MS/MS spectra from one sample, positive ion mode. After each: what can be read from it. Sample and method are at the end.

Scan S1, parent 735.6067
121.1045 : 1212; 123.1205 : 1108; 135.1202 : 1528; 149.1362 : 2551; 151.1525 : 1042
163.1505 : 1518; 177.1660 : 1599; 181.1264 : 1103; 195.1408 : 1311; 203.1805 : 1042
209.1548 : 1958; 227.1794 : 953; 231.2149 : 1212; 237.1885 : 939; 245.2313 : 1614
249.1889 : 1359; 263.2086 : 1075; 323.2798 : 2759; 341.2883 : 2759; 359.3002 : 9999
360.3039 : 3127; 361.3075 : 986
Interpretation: Unknown. RT 601 s.

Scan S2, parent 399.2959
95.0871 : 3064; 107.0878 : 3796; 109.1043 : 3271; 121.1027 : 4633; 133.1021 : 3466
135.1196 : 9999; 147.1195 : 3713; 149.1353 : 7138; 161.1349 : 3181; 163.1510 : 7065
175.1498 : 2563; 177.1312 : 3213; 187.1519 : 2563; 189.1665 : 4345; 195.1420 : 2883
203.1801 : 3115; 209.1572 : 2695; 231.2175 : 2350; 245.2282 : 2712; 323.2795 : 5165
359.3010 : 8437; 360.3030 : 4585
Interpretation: Small ions: 133.1021 C10H13+. RT 605 s.

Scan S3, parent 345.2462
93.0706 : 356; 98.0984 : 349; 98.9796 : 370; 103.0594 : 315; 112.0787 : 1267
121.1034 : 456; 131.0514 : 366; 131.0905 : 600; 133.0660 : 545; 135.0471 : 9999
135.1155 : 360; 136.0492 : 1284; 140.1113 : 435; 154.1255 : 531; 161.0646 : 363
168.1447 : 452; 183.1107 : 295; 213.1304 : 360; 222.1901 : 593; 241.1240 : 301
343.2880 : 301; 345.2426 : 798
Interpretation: Ranked ion formulas (unconfirmed): C19H37O3S+ 0.15. RT 610 s.

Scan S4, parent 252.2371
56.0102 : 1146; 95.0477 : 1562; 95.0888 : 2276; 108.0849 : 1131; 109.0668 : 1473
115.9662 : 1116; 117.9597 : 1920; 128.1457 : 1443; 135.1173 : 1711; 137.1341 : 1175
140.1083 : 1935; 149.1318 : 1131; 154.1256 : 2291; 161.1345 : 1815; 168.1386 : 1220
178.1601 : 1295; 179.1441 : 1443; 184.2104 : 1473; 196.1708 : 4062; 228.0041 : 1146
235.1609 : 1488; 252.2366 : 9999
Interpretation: No annotation. RT 610 s.

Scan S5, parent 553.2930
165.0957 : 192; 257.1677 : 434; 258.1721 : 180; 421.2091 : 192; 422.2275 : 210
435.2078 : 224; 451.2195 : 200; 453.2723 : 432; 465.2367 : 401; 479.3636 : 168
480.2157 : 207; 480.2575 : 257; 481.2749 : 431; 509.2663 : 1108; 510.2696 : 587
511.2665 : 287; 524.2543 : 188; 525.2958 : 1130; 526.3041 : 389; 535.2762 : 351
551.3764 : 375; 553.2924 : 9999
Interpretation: Losses from the precursor: CO to 525.2958. RT 615 s.

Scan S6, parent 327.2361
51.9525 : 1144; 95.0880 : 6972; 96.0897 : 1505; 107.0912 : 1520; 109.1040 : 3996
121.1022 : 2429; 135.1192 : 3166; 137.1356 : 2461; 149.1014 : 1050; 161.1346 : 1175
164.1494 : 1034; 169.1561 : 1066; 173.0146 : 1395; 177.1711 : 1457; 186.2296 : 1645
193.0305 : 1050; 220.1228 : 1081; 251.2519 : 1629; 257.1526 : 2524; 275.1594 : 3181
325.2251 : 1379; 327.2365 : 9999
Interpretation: Small ions: 121.1022 C9H13+. RT 618 s.

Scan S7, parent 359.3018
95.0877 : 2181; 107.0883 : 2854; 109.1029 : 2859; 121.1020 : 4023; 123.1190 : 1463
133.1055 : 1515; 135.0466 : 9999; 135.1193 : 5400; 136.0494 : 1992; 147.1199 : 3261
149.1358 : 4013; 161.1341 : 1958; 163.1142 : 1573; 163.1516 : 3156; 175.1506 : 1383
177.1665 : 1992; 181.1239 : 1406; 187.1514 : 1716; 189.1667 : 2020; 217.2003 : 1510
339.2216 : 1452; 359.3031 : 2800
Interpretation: Small ions: 121.1020 C9H13+. RT 619 s.

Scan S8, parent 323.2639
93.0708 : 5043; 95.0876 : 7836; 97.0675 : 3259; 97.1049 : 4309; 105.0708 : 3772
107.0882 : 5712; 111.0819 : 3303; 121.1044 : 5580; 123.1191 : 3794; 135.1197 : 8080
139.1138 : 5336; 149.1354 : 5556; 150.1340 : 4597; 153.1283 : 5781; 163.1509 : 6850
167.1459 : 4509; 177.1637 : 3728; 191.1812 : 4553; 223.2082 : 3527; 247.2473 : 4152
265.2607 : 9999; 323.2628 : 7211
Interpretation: Small ions: 105.0708 C8H9+, 93.0708 C7H9+. RT 620 s.

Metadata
Listed for the study as a whole: Homo sapiens, Rattus norvegicus
Mass spectrometer: maXis
Preparation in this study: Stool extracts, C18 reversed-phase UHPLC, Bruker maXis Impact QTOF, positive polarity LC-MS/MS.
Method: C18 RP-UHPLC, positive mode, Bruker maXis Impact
Material: stool
Data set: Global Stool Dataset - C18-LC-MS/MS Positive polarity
